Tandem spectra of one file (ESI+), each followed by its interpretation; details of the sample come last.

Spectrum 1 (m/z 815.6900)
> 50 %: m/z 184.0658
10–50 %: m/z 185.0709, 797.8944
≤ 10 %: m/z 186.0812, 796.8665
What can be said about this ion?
A weak lead: SM 42:2;O2, C47H93N2O6P, [M+H]+. What was isolated is the M+2 isotope of that ion. Eluted at 23.6 min.

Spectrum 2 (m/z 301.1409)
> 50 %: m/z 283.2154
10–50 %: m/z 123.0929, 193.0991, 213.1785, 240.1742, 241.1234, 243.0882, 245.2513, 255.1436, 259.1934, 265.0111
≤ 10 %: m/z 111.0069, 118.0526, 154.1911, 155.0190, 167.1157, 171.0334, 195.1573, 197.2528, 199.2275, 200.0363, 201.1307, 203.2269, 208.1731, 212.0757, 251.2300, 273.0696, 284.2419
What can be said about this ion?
Ion formula C16H22NaO4+; adduct and structure open. This ion alone may not settle the call. Some main peaks are unassigned, so the spectrum may be mixed. Eluted at 24.2 min.

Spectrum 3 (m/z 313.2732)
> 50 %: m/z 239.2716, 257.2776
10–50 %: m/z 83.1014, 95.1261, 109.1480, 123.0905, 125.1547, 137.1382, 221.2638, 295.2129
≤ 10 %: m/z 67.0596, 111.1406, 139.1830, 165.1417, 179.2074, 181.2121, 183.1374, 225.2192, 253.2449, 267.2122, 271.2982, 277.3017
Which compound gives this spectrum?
Ion formula C19H37O3+; adduct and structure open. This scan alone may not settle the call. Some main peaks are unassigned, so the spectrum may be mixed. Eluted at 23.6 min.

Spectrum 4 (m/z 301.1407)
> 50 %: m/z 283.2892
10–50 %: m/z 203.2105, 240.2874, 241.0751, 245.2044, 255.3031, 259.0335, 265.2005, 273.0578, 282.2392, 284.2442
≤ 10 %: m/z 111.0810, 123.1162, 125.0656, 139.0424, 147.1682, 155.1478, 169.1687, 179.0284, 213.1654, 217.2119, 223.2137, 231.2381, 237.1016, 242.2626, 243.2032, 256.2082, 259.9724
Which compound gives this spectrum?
Ion formula probably C16H22NaO4+. This scan alone may not settle the call. Some main peaks are unassigned, so the spectrum may be mixed. Eluted at 24.0 min.

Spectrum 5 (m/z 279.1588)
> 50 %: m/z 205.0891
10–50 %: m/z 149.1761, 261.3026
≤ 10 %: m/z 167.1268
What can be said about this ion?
Ion formula probably C16H23O4+. Some main peaks are unassigned, so the spectrum may be mixed. Eluted at 23.8 min.

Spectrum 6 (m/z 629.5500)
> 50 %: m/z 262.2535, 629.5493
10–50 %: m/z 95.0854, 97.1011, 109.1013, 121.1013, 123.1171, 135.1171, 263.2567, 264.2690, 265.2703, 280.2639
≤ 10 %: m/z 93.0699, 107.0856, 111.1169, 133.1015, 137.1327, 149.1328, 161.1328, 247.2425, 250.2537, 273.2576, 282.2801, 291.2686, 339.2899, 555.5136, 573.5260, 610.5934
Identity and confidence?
Main product ions: 109.1013 C8H13+, 95.0854 C7H11+. Ion formula probably C41H73O4+. Eluted at 23.8 min.

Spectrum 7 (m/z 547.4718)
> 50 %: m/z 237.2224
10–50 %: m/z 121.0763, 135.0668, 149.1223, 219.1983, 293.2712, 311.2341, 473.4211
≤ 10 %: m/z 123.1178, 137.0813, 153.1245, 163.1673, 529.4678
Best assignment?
Ion formula probably C35H63O4+. Eluted at 24.1 min.

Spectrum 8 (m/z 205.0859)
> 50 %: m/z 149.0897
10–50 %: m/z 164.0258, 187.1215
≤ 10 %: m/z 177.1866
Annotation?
Ion formula probably C12H13O3+. This scan alone may not settle the call. Some main peaks are unassigned, so the spectrum may be mixed. Eluted at 24.1 min.

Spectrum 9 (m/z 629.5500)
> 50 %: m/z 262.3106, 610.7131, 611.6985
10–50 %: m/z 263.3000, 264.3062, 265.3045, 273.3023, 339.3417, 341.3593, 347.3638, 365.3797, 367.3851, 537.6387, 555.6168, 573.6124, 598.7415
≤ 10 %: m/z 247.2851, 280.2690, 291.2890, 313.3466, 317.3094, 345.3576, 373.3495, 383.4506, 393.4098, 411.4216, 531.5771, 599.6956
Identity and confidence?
Ion formula C41H73O4+; adduct and structure open. This scan alone may not settle the call. Some main peaks are unassigned, so the spectrum may be mixed. Eluted at 23.9 min.

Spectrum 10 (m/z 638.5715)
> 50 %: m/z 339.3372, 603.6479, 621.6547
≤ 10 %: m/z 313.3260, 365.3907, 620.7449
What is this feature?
Ion formula C39H76NO5+; adduct and structure open. This scan alone may not settle the call. Some main peaks are unassigned, so the spectrum may be mixed. Eluted at 23.6 min.

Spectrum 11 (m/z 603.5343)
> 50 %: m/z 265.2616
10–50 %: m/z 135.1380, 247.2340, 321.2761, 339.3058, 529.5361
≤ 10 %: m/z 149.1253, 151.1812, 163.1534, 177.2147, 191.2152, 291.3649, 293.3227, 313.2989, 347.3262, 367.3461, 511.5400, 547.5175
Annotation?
Neutral losses: C2H2O3 to 529.5361. Ion formula probably C39H71O4+. Some main peaks are unassigned, so the spectrum may be mixed. Eluted at 23.6 min.

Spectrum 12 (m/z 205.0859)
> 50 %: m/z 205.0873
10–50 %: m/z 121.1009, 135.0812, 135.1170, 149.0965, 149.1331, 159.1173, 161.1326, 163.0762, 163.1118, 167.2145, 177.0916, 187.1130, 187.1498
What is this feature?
Neutral losses: CO to 177.0916, C2H2O to 163.0762. Ion formula C12H13O3+; adduct and structure open. This scan alone may not settle the call. Eluted at 24.1 min.

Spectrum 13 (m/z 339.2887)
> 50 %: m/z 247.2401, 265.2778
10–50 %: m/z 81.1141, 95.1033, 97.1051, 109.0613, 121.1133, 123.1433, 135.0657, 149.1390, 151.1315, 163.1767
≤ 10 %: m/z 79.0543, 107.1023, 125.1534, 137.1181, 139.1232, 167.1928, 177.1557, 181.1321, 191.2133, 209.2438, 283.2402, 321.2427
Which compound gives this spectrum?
Ion formula C21H39O3+; adduct and structure open. This scan alone may not settle the call. Some main peaks are unassigned, so the spectrum may be mixed. Eluted at 23.5 min.

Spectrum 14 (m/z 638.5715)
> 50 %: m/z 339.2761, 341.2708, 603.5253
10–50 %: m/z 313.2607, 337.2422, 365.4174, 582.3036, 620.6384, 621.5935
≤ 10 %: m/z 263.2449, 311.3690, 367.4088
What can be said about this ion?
Ion formula probably C39H76NO5+. Eluted at 23.8 min.

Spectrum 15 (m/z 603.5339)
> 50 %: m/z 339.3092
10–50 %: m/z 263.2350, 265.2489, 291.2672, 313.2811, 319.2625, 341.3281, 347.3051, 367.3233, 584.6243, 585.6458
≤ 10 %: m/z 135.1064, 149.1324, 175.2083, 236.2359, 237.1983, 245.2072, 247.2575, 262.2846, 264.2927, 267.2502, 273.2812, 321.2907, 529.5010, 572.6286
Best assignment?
Ion formula probably C39H71O4+. Some main peaks are unassigned, so the spectrum may be mixed. Eluted at 23.8 min.

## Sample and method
Sample origin: Homo sapiens
Acquired on: LTQ Orbitrap Velos
Preparation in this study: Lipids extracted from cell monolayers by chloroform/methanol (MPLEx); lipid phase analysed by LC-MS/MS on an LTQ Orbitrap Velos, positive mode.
Material: hepatocarcinoma cell line cells
Treatment: Ebola virus infection
Time: 48 h
Extract: chloroform/methanol lipid phase (MPLEx)
Method: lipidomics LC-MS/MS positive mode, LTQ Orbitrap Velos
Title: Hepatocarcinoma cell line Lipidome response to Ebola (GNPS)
